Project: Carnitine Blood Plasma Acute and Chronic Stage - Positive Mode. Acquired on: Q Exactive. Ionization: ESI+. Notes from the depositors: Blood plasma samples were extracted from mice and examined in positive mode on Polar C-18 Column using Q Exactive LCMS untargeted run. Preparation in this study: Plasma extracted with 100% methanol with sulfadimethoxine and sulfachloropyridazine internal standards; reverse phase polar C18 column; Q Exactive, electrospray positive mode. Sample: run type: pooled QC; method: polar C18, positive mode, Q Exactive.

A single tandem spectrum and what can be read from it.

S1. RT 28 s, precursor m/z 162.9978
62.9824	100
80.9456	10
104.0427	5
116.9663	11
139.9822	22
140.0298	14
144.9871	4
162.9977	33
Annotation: Likely inorganic or metal-containing ion. This scan alone may not settle the call. Estimated probability 0.78.
